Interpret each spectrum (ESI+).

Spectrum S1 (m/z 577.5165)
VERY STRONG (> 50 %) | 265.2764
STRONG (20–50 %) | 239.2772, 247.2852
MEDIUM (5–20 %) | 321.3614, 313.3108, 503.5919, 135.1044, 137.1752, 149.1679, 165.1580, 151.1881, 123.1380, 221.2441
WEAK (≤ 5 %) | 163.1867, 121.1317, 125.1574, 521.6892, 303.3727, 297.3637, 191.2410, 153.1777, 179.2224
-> The ion is C37H69O4+. This scan alone may not settle the call. Retention 28.2 min.

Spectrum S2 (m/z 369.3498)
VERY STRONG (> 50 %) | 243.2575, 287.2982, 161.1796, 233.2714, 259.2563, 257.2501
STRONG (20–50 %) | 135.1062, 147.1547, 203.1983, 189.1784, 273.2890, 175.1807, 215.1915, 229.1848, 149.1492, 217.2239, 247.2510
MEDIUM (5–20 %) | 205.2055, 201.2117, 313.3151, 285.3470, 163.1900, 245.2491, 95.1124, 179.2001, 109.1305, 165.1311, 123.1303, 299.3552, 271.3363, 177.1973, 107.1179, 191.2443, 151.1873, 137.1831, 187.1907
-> Ion formula probably C27H45+. This scan alone may not settle the call. Some main peaks are unassigned, so the spectrum may be mixed. Retention 28.0 min.

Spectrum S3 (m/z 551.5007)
VERY STRONG (> 50 %) | 551.5026 [precursor], 95.0851 [C7H11+]
STRONG (20–50 %) | 109.1009 [C8H13+], 239.2366 [C16H31O+], 123.1165 [C9H15+], 97.1007 [C7H13+]
MEDIUM (5–20 %) | 137.1323 [C10H17+], 111.1165 [C8H15+], 221.2258 [C16H29+]
WEAK (≤ 5 %) | 151.1479 [C11H19+], 125.1321 [C9H17+], 165.1634 [C12H21+], 121.1007 [C9H13+], 135.1165 [C10H15+], 211.2057, 96.0884, 179.1794, 149.1323, 99.0800, 136.1199, 124.1204, 110.1044, 93.0694, 139.1476, 98.1045, 265.2523, 107.0850, 266.2552, 122.1038, 313.2719, 99.1166, 257.2485
-> The ion is C35H67O4+. Likely class: Glycerolipids. Confidence 1.00. Retention 27.8 min.

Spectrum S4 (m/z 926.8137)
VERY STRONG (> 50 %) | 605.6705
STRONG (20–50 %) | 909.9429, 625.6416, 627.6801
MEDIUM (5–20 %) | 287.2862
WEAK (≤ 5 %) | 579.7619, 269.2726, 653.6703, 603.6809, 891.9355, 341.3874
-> Ion formula probably C59H108NO6+. Retention 28.1 min.

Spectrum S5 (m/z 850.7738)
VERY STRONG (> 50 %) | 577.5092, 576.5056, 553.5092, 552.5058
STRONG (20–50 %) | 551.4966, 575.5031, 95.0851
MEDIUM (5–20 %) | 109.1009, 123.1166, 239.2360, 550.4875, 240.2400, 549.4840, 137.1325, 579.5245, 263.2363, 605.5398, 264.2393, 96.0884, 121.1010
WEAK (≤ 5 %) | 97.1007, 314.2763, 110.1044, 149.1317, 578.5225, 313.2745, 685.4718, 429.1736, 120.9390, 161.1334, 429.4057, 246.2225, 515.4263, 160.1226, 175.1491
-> The ion is C53H102NO6+. What was isolated is the M+2 isotope of that ion. Retention 27.8 min.

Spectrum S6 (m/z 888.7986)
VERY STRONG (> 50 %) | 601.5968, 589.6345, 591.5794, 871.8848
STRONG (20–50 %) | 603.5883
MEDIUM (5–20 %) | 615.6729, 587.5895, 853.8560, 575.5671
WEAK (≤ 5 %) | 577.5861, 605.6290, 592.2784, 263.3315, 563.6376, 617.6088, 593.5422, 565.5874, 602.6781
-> Ion formula probably C56H106NO6+. Retention 28.1 min.

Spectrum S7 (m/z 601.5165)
VERY STRONG (> 50 %) | 601.5182 [precursor], 95.0852 [C7H11+]
STRONG (20–50 %) | 109.1009 [C8H13+], 121.1010 [C9H13+], 135.1167 [C10H15+], 123.1167 [C9H15+]
MEDIUM (5–20 %) | 263.2367 [C18H31O+], 97.1008 [C7H13+], 149.1324 [C11H17+], 265.2523 [C18H33O+], 93.0695 [C7H9+], 107.0852 [C8H11+], 137.1324 [C10H17+], 247.2418 [C18H31+], 163.1480 [C12H19+], 133.1011 [C10H13+], 111.1166 [C8H15+], 161.1323 [C12H17+], 151.1480 [C11H19+], 245.2261 [C18H29+], 147.1167 [C11H15+], 175.1479 [C13H19+], 545.4918 [C36H65O3+], 527.4815 [C36H63O2+], 119.0854 [C9H11+], 165.1637 [C12H21+]
WEAK (≤ 5 %) | 91.0538 [C7H7+], 153.1272 [C10H17O+], 111.0803 [C7H11O+], 105.0695 [C8H9+], 97.0644 [C6H9O+], 139.1118 [C9H15O+], 189.1636 [C14H21+], 177.1634 [C13H21+], 339.2888 [C21H39O3+], 99.0802 [C6H11O+]
-> Ion formula probably C39H69O4+. Confidence 0.85. Retention 28.1 min.

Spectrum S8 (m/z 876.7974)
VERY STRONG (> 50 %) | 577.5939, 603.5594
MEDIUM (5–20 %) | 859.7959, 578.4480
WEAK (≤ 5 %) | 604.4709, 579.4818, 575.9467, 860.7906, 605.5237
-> The ion is C55H106NO6+. This scan alone may not settle the call. Retention 28.1 min.

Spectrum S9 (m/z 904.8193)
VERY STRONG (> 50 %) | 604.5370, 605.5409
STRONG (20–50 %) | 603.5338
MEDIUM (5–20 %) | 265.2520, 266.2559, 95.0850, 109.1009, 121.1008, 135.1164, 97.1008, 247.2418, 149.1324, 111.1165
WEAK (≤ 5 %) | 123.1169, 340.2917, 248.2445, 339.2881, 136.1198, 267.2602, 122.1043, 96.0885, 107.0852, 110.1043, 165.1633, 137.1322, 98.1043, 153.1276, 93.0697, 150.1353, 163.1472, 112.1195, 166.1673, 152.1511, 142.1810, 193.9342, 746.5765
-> The ion is C57H108NO6+. What was isolated is the M+2 isotope of that ion. Retention 28.2 min.

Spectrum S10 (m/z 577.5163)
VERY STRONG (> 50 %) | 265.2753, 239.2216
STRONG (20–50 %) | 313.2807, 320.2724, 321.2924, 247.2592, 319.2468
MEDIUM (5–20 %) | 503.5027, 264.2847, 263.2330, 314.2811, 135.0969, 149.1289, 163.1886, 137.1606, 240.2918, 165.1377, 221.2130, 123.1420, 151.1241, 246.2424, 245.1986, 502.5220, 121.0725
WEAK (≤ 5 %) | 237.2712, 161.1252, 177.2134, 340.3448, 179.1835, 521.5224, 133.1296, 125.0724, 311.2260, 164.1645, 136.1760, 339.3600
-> The ion is C37H69O4+. This scan alone may not settle the call. Retention 27.9 min.

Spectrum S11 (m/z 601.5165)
VERY STRONG (> 50 %) | 601.5175 [precursor], 95.0851 [C7H11+]
STRONG (20–50 %) | 109.1008 [C8H13+], 121.1009 [C9H13+], 135.1166 [C10H15+], 123.1165 [C9H15+], 263.2365 [C18H31O+]
MEDIUM (5–20 %) | 97.1007 [C7H13+], 149.1322 [C11H17+], 93.0694 [C7H9+], 107.0852 [C8H11+], 265.2520 [C18H33O+], 137.1322 [C10H17+], 163.1480 [C12H19+], 133.1009 [C10H13+], 161.1322 [C12H17+], 111.1165 [C8H15+], 247.2413 [C18H31+], 147.1166 [C11H15+], 175.1478 [C13H19+], 151.1479 [C11H19+], 545.4923 [C36H65O3+], 245.2258 [C18H29+], 119.0852 [C9H11+]
WEAK (≤ 5 %) | 527.4814 [C36H63O2+], 177.1634 [C13H21+], 105.0695 [C8H9+], 91.0538 [C7H7+], 165.1633 [C12H21+], 261.2210 [C18H29O+], 111.0801 [C7H11O+], 153.1270 [C10H17O+], 139.1111 [C9H15O+], 339.2876 [C21H39O3+], 189.1633 [C14H21+], 97.0645 [C6H9O+]
-> Likely formula C39H70O5 ([M+H-H2O]+, ion C39H69O4+). Confidence 0.85. Retention 27.9 min.

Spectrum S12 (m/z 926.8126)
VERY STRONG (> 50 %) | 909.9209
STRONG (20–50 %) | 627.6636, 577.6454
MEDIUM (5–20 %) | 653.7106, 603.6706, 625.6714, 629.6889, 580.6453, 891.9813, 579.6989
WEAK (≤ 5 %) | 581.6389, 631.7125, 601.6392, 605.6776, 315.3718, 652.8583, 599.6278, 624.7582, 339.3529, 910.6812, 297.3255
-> Ion formula probably C59H108NO6+. Retention 28.0 min.

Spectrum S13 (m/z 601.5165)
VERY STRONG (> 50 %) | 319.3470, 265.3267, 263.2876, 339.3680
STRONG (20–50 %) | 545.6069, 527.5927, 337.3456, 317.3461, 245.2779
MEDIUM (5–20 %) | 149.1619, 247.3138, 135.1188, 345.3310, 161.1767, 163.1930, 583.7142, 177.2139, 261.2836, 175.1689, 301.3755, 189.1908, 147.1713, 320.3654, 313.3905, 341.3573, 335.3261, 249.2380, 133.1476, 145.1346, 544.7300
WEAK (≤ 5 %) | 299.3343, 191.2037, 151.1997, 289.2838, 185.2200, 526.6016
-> Ion formula probably C39H69O4+. This scan alone may not settle the call. Some main peaks are unassigned, so the spectrum may be mixed. Retention 27.9 min.

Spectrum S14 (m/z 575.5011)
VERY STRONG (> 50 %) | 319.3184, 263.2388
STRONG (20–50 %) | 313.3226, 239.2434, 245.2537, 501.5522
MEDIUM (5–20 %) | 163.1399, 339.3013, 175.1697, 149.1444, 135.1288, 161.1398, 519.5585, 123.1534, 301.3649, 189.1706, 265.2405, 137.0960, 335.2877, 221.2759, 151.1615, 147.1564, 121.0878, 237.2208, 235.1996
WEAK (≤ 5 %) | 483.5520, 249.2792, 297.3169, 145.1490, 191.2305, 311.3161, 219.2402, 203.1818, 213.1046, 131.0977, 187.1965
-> The ion is C37H67O4+. This scan alone may not settle the call. Retention 27.9 min.

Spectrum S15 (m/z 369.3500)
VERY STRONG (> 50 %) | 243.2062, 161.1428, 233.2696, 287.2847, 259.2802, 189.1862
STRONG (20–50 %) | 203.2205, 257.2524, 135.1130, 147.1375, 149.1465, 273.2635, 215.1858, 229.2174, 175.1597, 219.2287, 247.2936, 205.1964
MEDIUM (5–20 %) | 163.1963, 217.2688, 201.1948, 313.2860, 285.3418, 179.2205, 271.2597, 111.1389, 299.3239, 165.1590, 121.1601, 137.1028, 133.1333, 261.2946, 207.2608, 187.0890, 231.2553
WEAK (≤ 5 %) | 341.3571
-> Ion formula probably C27H45+. This scan alone may not settle the call. Some main peaks are unassigned, so the spectrum may be mixed. Retention 28.1 min.

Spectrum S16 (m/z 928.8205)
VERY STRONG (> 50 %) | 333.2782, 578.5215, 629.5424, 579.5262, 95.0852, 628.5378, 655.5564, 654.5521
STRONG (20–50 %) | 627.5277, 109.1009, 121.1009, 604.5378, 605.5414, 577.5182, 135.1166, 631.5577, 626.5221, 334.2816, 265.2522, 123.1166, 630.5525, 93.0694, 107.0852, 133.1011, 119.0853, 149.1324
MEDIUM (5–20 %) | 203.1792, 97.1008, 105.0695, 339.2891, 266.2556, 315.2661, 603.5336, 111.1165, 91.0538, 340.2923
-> Ion formula probably C59H108NO6+. What was isolated is the M+2 isotope of that ion. Retention 28.0 min.

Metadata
Organism: Homo sapiens
Acquired on: LTQ Velos ETD
Study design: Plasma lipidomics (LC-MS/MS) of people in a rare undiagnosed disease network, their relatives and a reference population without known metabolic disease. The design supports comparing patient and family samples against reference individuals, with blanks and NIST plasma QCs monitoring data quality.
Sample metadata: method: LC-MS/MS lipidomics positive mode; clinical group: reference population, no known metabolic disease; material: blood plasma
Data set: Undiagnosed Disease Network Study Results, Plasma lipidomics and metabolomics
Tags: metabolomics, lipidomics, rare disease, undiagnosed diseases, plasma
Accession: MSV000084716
